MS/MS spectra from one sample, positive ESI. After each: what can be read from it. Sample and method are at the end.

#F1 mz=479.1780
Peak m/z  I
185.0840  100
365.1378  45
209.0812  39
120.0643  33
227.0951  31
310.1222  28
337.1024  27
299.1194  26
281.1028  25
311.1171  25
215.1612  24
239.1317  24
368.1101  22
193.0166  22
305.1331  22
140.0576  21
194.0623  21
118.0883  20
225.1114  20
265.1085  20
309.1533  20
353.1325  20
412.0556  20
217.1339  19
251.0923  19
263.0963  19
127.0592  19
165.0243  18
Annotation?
Tentative composition C20H31O13+. Another ion of the same compound would help confirm this. Elutes at 85 s.

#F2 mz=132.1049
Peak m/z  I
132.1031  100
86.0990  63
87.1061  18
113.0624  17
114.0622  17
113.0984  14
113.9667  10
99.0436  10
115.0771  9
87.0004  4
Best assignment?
Precursor loses CH2O2 to 86.0990. No confident formula. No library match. Elutes at 100 s.

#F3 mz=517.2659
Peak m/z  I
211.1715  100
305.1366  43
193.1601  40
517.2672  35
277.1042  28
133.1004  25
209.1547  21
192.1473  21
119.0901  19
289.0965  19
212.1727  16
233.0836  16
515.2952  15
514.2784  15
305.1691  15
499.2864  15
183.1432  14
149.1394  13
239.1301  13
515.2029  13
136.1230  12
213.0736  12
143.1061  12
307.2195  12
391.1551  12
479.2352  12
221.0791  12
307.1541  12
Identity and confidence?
Precursor loses C12H20O10 to 193.1601. By mass alone: 149.1394 C5H17N4O+. No confident formula. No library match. Elutes at 205 s.

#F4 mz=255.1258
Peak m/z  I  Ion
149.0627  100  C9H9O2+
105.0367  30
169.0882  19  C9H13O3+
150.0668  12
163.0775  10  C10H11O2+
173.1162  8
224.1192  8
238.2256  7
244.1372  6
134.1036  6
227.1555  6
150.0940  6
151.0824  6
195.0544  6
237.1128  6  C13H17O4+
164.0782  6
175.0648  6
233.0749  6
235.1065  6
221.0942  6
119.0970  6
137.0999  6
201.0491  6
155.1068  5  C9H15O2+
219.1326  5
85.1048  5
234.0866  5
239.1447  5
Best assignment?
C13H19O5+; most likely C13H18O5 as [M+H]+. No structure assigned. A better scan would help confirm this. Confidence 0.71. Elutes at 207 s.
Candidates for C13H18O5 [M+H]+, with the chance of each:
- 2-[2-(2-hydroxyethoxy)ethoxy]ethyl benzoate, O=C(OCCOCCOCCO)c1ccccc1, p=0.14
- none of these, p=0.86

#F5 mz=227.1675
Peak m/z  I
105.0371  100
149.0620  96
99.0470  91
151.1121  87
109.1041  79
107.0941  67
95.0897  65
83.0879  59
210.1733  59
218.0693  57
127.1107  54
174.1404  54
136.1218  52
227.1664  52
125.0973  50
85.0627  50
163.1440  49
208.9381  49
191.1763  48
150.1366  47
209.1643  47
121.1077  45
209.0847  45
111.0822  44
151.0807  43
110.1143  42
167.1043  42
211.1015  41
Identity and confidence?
Tentative composition C13H23O3+. A better scan would help confirm this. Some main peaks are unassigned, so the spectrum may be mixed. Elutes at 322 s.

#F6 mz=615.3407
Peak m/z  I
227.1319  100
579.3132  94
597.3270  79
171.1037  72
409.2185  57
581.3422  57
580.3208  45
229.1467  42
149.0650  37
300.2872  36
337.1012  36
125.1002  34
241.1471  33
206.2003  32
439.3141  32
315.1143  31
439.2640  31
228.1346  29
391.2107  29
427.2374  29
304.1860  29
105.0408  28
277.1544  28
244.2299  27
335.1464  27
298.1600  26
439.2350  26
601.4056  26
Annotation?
Precursor loses H2O to 597.3270. No confident formula. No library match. Elutes at 323 s.

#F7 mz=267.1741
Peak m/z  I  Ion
98.9864  100  H4O4P+
155.0490  53  C4H12O4P+
211.1113  23  C8H20O4P+
249.2218  20
251.2025  19
233.1962  15
107.0877  15  C8H11+
205.1947  14
211.0793  14
95.0876  13  C7H11+
135.1184  11  C10H15+
240.2115  11
189.0409  10
197.0582  10
139.1164  10
137.0974  9  C9H13O+
80.9750  9  H2O3P+
113.1024  9
250.2285  9
147.1160  9
203.7723  9
141.1308  8
138.8884  8
212.1143  8
83.0886  8
149.1273  8
153.1644  8  C11H21+
138.1293  8
What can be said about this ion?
C12H28O4P+; most likely C12H27O4P as [M+H]+. No structure assigned. Confidence 0.89. Elutes at 349 s.
Candidates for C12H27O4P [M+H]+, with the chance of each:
- Tributyl phosphate, CCCCOP(=O)(OCCCC)OCCCC, p=0.32
- Triisobutyl phosphate, CC(C)COP(=O)(OCC(C)C)OCC(C)C, p=0.08
- none of these, p=0.60

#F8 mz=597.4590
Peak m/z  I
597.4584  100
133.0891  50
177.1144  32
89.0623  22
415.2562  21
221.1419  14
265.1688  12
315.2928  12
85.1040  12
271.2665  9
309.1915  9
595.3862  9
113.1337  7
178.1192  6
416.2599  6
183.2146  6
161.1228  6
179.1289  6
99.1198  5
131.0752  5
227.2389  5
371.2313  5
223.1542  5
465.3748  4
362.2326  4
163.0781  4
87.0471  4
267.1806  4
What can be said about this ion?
Tentative composition C31H65O10+. The call may need more than this one scan. Elutes at 396 s.

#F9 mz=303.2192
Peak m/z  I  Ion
145.0881  100  C7H13O3+
89.0257  34  C3H5O3+
201.1491  33  C11H21O3+
146.0921  13
173.0836  11  C8H13O4+
265.2458  8
256.8207  6
248.1039  6
135.9038  6
179.1838  6
85.1048  6
191.0882  6
179.1466  6
107.0405  6
195.1794  6
103.0411  5  C4H7O3+
141.1300  5  C9H17O+
225.2127  5
106.0843  5
169.1507  5
197.0751  5
121.0573  5
135.0270  5
301.2426  5
86.1071  5
89.0480  5
173.1397  5
180.0870  5
What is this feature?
Tentative composition C16H31O5+. Confidence 0.57. Elutes at 407 s.

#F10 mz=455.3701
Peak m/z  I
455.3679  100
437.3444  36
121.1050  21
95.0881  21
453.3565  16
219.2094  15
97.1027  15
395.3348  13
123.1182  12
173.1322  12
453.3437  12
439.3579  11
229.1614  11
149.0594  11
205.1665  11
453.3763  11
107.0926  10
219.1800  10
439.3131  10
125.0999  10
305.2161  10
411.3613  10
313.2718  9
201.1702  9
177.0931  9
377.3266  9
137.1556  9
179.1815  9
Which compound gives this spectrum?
Precursor loses C6H6 to 377.3266. By mass alone: 123.1182 C9H15+, 97.1027 C7H13+, 95.0881 C7H11+. No confident formula. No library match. Elutes at 474 s.

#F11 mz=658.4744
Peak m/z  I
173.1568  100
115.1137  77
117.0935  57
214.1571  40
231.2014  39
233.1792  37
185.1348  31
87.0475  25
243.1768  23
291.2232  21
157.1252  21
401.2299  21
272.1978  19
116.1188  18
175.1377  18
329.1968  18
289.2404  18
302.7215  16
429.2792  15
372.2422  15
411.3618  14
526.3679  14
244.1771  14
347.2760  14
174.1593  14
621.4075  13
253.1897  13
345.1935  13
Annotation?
By mass alone: 173.1568 C10H21O2+, 157.1252 C9H17O2+, 117.0935 C6H13O2+. No confident formula. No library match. Elutes at 546 s.

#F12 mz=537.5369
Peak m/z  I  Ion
282.2809  100  C18H36NO+
537.5358  37  C34H69N2O2+ (precursor)
283.2846  18
281.2974  16  C18H37N2+
299.3094  9  C18H39N2O+
337.1083  5
300.3068  4
284.2877  4
299.3584  3
225.1179  3
108.0895  2
245.1476  2
182.0824  2
310.3187  2
115.0770  2
185.1585  2
247.2092  2
251.2226  2
272.2863  2
456.9217  2
535.3945  2
267.3105  2
534.8195  2
255.2589  2
416.8751  2
127.0770  2
270.1617  2
292.7506  2
Best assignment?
[M+H]+ of C34H68N2O2; a weak lead is N-[2-(hexadecanoylamino)ethyl]hexadecanamide, CCCCCCCCCCCCCCCC(=O)NCCNC(=O)CCCCCCCCCCCCCCC or something close to it. Confidence 0.64. Elutes at 550 s.
Candidates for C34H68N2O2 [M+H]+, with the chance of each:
- N-[2-(hexadecanoylamino)ethyl]hexadecanamide, CCCCCCCCCCCCCCCC(=O)NCCNC(=O)CCCCCCCCCCCCCCC, p=0.64
- none of these, p=0.36

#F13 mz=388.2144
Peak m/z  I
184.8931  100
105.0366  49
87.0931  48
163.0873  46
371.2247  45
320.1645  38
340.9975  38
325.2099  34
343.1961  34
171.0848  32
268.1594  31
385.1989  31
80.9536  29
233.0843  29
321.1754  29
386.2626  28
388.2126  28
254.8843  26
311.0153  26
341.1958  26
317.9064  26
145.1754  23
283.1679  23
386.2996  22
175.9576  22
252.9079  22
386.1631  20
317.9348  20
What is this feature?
Precursor loses CH3NO to 343.1961. By mass alone: 87.0931 C4H11N2+. No confident formula. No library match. Elutes at 597 s.

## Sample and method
Sample origin: Homo sapiens
MS platform: maXis
Preparation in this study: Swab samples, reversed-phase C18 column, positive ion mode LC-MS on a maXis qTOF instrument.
Method: C18 column, positive mode, maXis
Material: skin swab, navel
Study: Surferbiome Morocco
MassIVE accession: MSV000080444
